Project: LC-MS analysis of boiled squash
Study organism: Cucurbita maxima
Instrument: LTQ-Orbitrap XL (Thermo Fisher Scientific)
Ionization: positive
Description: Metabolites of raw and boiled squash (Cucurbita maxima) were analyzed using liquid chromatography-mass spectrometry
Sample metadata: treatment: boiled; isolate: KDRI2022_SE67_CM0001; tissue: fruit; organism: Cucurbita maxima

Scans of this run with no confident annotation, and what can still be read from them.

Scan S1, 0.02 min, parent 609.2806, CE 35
(174.1195,3%)
(195.1768,20%)
(224.2721,3%)
(236.1505,8%) <C10H22NO5+>
(336.1384,3%)
(348.2269,4%)
(365.2861,12%) <C26H37O+>
(366.2658,6%)
(368.1400,13%)
(369.2105,3%)
(380.1438,2%)
(395.2326,15%) <C24H31N2O3+>
(397.2078,100%)
(398.2405,25%)
(436.1785,16%) <C25H26NO6+>
(437.2929,3%)
(448.1890,95%) <C30H26NO3+>
(449.2054,22%) <C26H29N2O5+>
(577.2712,23%)
(578.2436,8%) <C32H36NO9+ (loss of CH5N)>
(591.2543,3%)
(592.3422,4%)
Best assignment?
Tentatively Reserpine, COC(=O)C1C2CC3c4[nH]c5cc(OC)ccc5c4CCN3CC2CC(OC(=O)c2cc(OC)c(OC)c(OC)c2)C1OC (C33H40N2O9, [M+H]+). (p = 0.56).
Possible structures for C33H40N2O9 [M+H]+ (probability): Reserpine, COC(=O)C1C2CC3c4[nH]c5cc(OC)ccc5c4CCN3CC2CC(OC(=O)c2cc(OC)c(OC)c(OC)c2)C1OC: 0.56 | Methoserpidine, COC(=O)C1C2CC3c4[nH]c5ccc(OC)cc5c4CCN3CC2CC(OC(=O)c2cc(OC)c(OC)c(OC)c2)C1OC: 0.16 | none of these: 0.28

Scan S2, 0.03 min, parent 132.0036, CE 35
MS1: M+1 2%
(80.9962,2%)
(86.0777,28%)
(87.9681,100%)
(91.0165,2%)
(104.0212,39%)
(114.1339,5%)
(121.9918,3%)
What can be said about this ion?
Likely inorganic or metal-containing ion. A better scan would help confirm this. (p = 0.78)

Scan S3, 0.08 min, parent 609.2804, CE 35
(174.1598,2%)
(195.1267,16%)
(224.2259,3%)
(236.0918,6%) <C12H14NO4+>
(348.2941,2%)
(365.2460,10%)
(366.1975,4%)
(368.2585,9%) <C24H34NO2+>
(369.2404,2%)
(395.2690,11%) <C25H35N2O2+>
(397.2144,100%)
(398.3386,20%)
(413.3323,2%)
(434.3490,3%)
(436.1450,13%)
(437.2385,2%)
(448.2527,89%)
(449.2880,18%)
(577.2680,20%)
(578.2916,8%)
(591.0707,2%)
(592.1918,2%)
Identity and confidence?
Tentatively Reserpine, COC(=O)C1C2CC3c4[nH]c5cc(OC)ccc5c4CCN3CC2CC(OC(=O)c2cc(OC)c(OC)c(OC)c2)C1OC (C33H40N2O9, [M+H]+). (p = 0.56).
Possible structures for C33H40N2O9 [M+H]+ (probability): Reserpine, COC(=O)C1C2CC3c4[nH]c5cc(OC)ccc5c4CCN3CC2CC(OC(=O)c2cc(OC)c(OC)c(OC)c2)C1OC: 0.56 | Methoserpidine, COC(=O)C1C2CC3c4[nH]c5ccc(OC)cc5c4CCN3CC2CC(OC(=O)c2cc(OC)c(OC)c(OC)c2)C1OC: 0.06 | none of these: 0.38

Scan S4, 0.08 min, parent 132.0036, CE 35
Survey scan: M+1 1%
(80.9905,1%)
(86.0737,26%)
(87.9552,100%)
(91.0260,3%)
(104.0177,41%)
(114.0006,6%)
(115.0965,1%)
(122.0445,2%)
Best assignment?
Likely inorganic or metal-containing ion. A better scan would help confirm this. (p = 0.78)

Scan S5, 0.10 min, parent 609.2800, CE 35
(174.1419,3%)
(192.1941,2%)
(195.1437,18%)
(224.1214,3%)
(236.1814,8%)
(365.1867,12%)
(366.3197,5%)
(368.2585,10%) <C24H34NO2+>
(369.2834,2%)
(380.2527,2%)
(395.2711,12%)
(397.2149,100%)
(398.2424,20%)
(434.1735,2%)
(436.1092,13%)
(437.1789,3%)
(448.1937,91%)
(449.2701,20%) <C29H37O4+>
(577.2402,22%)
(578.2825,7%)
(591.2427,3%)
(592.3090,3%)
Which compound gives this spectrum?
Tentatively Reserpine, COC(=O)C1C2CC3c4[nH]c5cc(OC)ccc5c4CCN3CC2CC(OC(=O)c2cc(OC)c(OC)c(OC)c2)C1OC (C33H40N2O9, [M+H]+). (p = 0.56).
Possible structures for C33H40N2O9 [M+H]+ (probability): Reserpine, COC(=O)C1C2CC3c4[nH]c5cc(OC)ccc5c4CCN3CC2CC(OC(=O)c2cc(OC)c(OC)c(OC)c2)C1OC: 0.56 | Methoserpidine, COC(=O)C1C2CC3c4[nH]c5ccc(OC)cc5c4CCN3CC2CC(OC(=O)c2cc(OC)c(OC)c(OC)c2)C1OC: 0.23 | COC(=O)C1=C(OC)C(OC(=O)c2cc(OC)c(OC)c(OC)c2)CC2CN3CCC4c5ccc(OC)cc5NC4C3CC12: 0.04 | none of these: 0.17

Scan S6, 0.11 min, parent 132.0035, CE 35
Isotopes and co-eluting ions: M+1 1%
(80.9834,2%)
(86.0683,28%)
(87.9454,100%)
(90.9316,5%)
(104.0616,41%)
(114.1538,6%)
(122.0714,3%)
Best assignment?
Likely inorganic or metal-containing ion. A better scan would help confirm this. (p = 0.78)

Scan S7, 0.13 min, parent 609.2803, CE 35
(174.1982,3%)
(192.1942,2%)
(195.0796,17%) <C14H11O+>
(224.1345,2%)
(236.1140,8%) <C9H18NO6+>
(336.3054,2%)
(348.1196,2%)
(365.2426,14%) <C20H33N2O4+>
(366.2332,5%)
(368.2523,10%)
(395.2203,13%)
(397.2272,100%) <C27H29N2O+>
(398.2720,22%)
(434.2866,3%)
(436.1602,14%) <C21H26NO9+>
(437.2036,2%)
(448.1965,100%) <C23H30NO8+>
(449.3225,21%)
(577.2867,21%)
(578.3583,7%)
(591.2795,2%)
(592.2012,4%)
Which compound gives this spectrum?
Tentatively Reserpine, COC(=O)C1C2CC3c4[nH]c5cc(OC)ccc5c4CCN3CC2CC(OC(=O)c2cc(OC)c(OC)c(OC)c2)C1OC (C33H40N2O9, [M+H]+). A better scan would help confirm this. (p = 0.51).
Possible structures for C33H40N2O9 [M+H]+ (probability): Reserpine, COC(=O)C1C2CC3c4[nH]c5cc(OC)ccc5c4CCN3CC2CC(OC(=O)c2cc(OC)c(OC)c(OC)c2)C1OC: 0.51 | Methoserpidine, COC(=O)C1C2CC3c4[nH]c5ccc(OC)cc5c4CCN3CC2CC(OC(=O)c2cc(OC)c(OC)c(OC)c2)C1OC: 0.16 | none of these: 0.33

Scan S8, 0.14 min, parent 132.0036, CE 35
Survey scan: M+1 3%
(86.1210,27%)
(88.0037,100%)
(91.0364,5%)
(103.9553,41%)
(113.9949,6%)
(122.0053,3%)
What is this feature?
Likely inorganic or metal-containing ion. A better scan would help confirm this. (p = 0.78)

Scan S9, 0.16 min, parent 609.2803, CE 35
(174.1246,3%)
(195.0576,19%)
(224.1691,2%)
(236.2089,9%)
(336.1794,2%)
(348.3237,2%)
(365.2659,13%)
(366.2532,4%)
(368.1905,10%) <C15H30NO9+>
(395.2560,12%)
(397.2318,100%) <C20H33N2O6+>
(398.2741,25%)
(413.3605,2%)
(434.2236,4%)
(436.1942,10%) <C22H30NO8+>
(437.2634,2%)
(448.2468,91%) <C28H34NO4+>
(449.2084,19%)
(577.3211,22%)
(578.4123,8%)
(591.3381,2%)
(592.2551,3%)
Best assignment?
Tentatively Reserpine, COC(=O)C1C2CC3c4[nH]c5cc(OC)ccc5c4CCN3CC2CC(OC(=O)c2cc(OC)c(OC)c(OC)c2)C1OC (C33H40N2O9, [M+H]+). A better scan would help confirm this. (p = 0.50).
Possible structures for C33H40N2O9 [M+H]+ (probability): Reserpine, COC(=O)C1C2CC3c4[nH]c5cc(OC)ccc5c4CCN3CC2CC(OC(=O)c2cc(OC)c(OC)c(OC)c2)C1OC: 0.50 | Methoserpidine, COC(=O)C1C2CC3c4[nH]c5ccc(OC)cc5c4CCN3CC2CC(OC(=O)c2cc(OC)c(OC)c(OC)c2)C1OC: 0.16 | none of these: 0.34

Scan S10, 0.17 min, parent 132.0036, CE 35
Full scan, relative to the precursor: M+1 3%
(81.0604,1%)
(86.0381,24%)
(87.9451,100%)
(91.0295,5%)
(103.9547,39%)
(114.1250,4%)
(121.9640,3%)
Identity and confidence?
Likely inorganic or metal-containing ion. (p = 0.65)

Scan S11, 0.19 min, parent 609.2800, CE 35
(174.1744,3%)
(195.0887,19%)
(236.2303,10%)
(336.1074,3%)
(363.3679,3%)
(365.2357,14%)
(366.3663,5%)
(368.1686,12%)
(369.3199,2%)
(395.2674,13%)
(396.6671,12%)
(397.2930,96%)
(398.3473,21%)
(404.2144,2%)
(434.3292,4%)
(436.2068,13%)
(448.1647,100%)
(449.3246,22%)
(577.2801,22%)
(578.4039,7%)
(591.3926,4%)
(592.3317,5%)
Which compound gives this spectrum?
The ion is C33H41N2O9+. A better scan would help confirm this. Much of the strong signal is not assigned to this ion.

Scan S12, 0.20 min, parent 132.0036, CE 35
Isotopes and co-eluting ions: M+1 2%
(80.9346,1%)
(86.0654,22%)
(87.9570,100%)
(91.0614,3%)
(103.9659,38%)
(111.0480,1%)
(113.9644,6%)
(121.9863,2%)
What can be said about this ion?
Likely inorganic or metal-containing ion. A better scan would help confirm this. (p = 0.78)

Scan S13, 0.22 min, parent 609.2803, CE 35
(174.1689,2%)
(195.0797,18%) <C14H11O+>
(224.2594,2%)
(236.1796,8%)
(336.3187,3%)
(337.3400,2%)
(365.2151,14%) <C17H33O8+>
(366.2654,5%)
(368.2162,9%)
(369.2304,3%)
(395.2000,13%)
(397.2281,95%) <C27H29N2O+>
(398.3030,24%)
(404.1186,2%)
(436.1659,14%)
(437.2537,2%)
(448.2602,100%)
(449.2687,21%)
(577.2652,22%)
(578.3896,9%)
(591.3038,3%)
(592.3068,5%)
What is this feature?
[M+H]+ of C33H40N2O9; a weak lead is Methoserpidine, COC(=O)C1C2CC3c4[nH]c5ccc(OC)cc5c4CCN3CC2CC(OC(=O)c2cc(OC)c(OC)c(OC)c2)C1OC or something close to it. A better scan would help confirm this. (p = 0.51).
Possible structures for C33H40N2O9 [M+H]+ (probability): Reserpine, COC(=O)C1C2CC3c4[nH]c5cc(OC)ccc5c4CCN3CC2CC(OC(=O)c2cc(OC)c(OC)c(OC)c2)C1OC: 0.30 | Methoserpidine, COC(=O)C1C2CC3c4[nH]c5ccc(OC)cc5c4CCN3CC2CC(OC(=O)c2cc(OC)c(OC)c(OC)c2)C1OC: 0.16 | none of these: 0.54

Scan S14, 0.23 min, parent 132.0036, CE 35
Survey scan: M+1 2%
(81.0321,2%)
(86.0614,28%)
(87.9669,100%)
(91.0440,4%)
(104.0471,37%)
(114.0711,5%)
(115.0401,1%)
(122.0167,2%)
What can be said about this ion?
Likely inorganic or metal-containing ion. A better scan would help confirm this. (p = 0.78)

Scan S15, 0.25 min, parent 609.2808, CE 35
(192.1580,2%)
(195.1034,18%) <C11H15O3+>
(224.1717,3%)
(236.1774,9%)
(336.2774,2%)
(348.1843,2%)
(365.1765,14%) <C23H25O4+>
(366.2136,5%) <C16H32NO8+>
(368.1888,13%)
(395.2415,12%)
(397.2266,99%) <C27H29N2O+>
(398.2682,22%) <C25H36NO3+>
(404.2263,2%)
(434.1433,3%)
(436.2092,17%)
(437.2881,3%)
(448.1650,100%)
(449.2723,23%)
(577.2294,23%)
(578.3212,10%)
(591.3268,2%)
(592.3374,4%)
Identity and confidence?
Tentatively Reserpine, COC(=O)C1C2CC3c4[nH]c5cc(OC)ccc5c4CCN3CC2CC(OC(=O)c2cc(OC)c(OC)c(OC)c2)C1OC (C33H40N2O9, [M+H]+). A better scan would help confirm this. (p = 0.58).
Possible structures for C33H40N2O9 [M+H]+ (probability): Reserpine, COC(=O)C1C2CC3c4[nH]c5cc(OC)ccc5c4CCN3CC2CC(OC(=O)c2cc(OC)c(OC)c(OC)c2)C1OC: 0.58 | Methoserpidine, COC(=O)C1C2CC3c4[nH]c5ccc(OC)cc5c4CCN3CC2CC(OC(=O)c2cc(OC)c(OC)c(OC)c2)C1OC: 0.19 | none of these: 0.23

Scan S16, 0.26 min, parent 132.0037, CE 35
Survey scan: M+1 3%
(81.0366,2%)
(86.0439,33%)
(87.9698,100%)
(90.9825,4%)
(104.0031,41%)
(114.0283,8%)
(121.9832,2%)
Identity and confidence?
Likely inorganic or metal-containing ion. A better scan would help confirm this. (p = 0.78)

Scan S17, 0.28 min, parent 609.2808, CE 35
(174.0214,3%)
(195.1222,18%) <C8H19O5+>
(224.1770,3%)
(236.1194,10%)
(348.2919,2%)
(363.3292,2%)
(365.1904,10%)
(366.3386,5%)
(368.2656,11%)
(369.1192,2%)
(395.2911,15%)
(397.2343,100%)
(398.2535,23%)
(434.2014,4%)
(436.2543,13%)
(437.1970,3%)
(448.2234,95%)
(449.3079,25%) <C30H41O3+>
(577.2617,24%)
(578.3181,7%)
(591.2656,3%)
(592.2859,3%)
What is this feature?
Tentatively Reserpine, COC(=O)C1C2CC3c4[nH]c5cc(OC)ccc5c4CCN3CC2CC(OC(=O)c2cc(OC)c(OC)c(OC)c2)C1OC (C33H40N2O9, [M+H]+). A better scan would help confirm this. (p = 0.68).
Possible structures for C33H40N2O9 [M+H]+ (probability): Reserpine, COC(=O)C1C2CC3c4[nH]c5cc(OC)ccc5c4CCN3CC2CC(OC(=O)c2cc(OC)c(OC)c(OC)c2)C1OC: 0.68 | Methoserpidine, COC(=O)C1C2CC3c4[nH]c5ccc(OC)cc5c4CCN3CC2CC(OC(=O)c2cc(OC)c(OC)c(OC)c2)C1OC: 0.12 | none of these: 0.20

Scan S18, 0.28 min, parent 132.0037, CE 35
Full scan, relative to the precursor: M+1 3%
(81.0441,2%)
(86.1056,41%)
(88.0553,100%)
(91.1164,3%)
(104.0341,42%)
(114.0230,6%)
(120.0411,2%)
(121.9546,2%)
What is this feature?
Likely inorganic or metal-containing ion. A better scan would help confirm this. (p = 0.78)

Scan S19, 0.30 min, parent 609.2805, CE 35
(174.1877,4%)
(192.1325,3%)
(195.0763,19%) <C9H11N2O3+>
(224.1512,3%)
(236.1465,10%)
(348.3049,2%)
(365.2178,15%) <C17H33O8+>
(366.2705,5%)
(368.2040,10%)
(369.1871,3%)
(395.2032,17%)
(397.3152,96%)
(398.2632,23%)
(434.2505,3%)
(436.1453,14%)
(437.1642,3%)
(448.2275,100%) <C31H30NO2+>
(449.2571,21%)
(560.2945,2%)
(577.2540,25%) <C32H37N2O8+ (loss of CH4O)>
(578.4318,8%)
(592.3414,4%)
Which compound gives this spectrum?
Tentatively Reserpine, COC(=O)C1C2CC3c4[nH]c5cc(OC)ccc5c4CCN3CC2CC(OC(=O)c2cc(OC)c(OC)c(OC)c2)C1OC (C33H40N2O9, [M+H]+). A better scan would help confirm this. (p = 0.69).
Possible structures for C33H40N2O9 [M+H]+ (probability): Reserpine, COC(=O)C1C2CC3c4[nH]c5cc(OC)ccc5c4CCN3CC2CC(OC(=O)c2cc(OC)c(OC)c(OC)c2)C1OC: 0.69 | Methoserpidine, COC(=O)C1C2CC3c4[nH]c5ccc(OC)cc5c4CCN3CC2CC(OC(=O)c2cc(OC)c(OC)c(OC)c2)C1OC: 0.12 | none of these: 0.19

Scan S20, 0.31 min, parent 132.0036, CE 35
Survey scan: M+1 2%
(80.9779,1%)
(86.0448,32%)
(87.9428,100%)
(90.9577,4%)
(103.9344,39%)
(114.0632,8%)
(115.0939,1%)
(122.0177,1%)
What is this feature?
Likely inorganic or metal-containing ion. A better scan would help confirm this. (p = 0.78)

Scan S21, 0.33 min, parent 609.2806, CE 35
(174.1512,3%)
(195.0694,19%)
(224.2240,2%)
(236.0841,9%)
(336.2277,3%)
(348.2597,3%)
(365.1754,14%) <C23H25O4+>
(366.2311,5%)
(368.1484,11%) <C21H22NO5+>
(380.3141,2%)
(395.2520,13%)
(397.2341,100%)
(398.2587,19%)
(434.1863,3%)
(436.1422,13%) <C24H22NO7+>
(437.2693,3%)
(448.1960,100%) <C23H30NO8+>
(449.2169,21%) <C24H33O8+>
(577.2737,22%)
(578.3643,9%)
(591.2289,2%)
(592.2960,4%)
What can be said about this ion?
Tentatively Reserpine, COC(=O)C1C2CC3c4[nH]c5cc(OC)ccc5c4CCN3CC2CC(OC(=O)c2cc(OC)c(OC)c(OC)c2)C1OC (C33H40N2O9, [M+H]+). (p = 0.62).
Possible structures for C33H40N2O9 [M+H]+ (probability): Reserpine, COC(=O)C1C2CC3c4[nH]c5cc(OC)ccc5c4CCN3CC2CC(OC(=O)c2cc(OC)c(OC)c(OC)c2)C1OC: 0.62 | Methoserpidine, COC(=O)C1C2CC3c4[nH]c5ccc(OC)cc5c4CCN3CC2CC(OC(=O)c2cc(OC)c(OC)c(OC)c2)C1OC: 0.24 | none of these: 0.14

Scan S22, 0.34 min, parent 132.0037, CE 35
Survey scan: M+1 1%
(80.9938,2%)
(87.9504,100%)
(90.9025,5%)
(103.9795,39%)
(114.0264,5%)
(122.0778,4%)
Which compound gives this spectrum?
Likely inorganic or metal-containing ion. (p = 0.65)
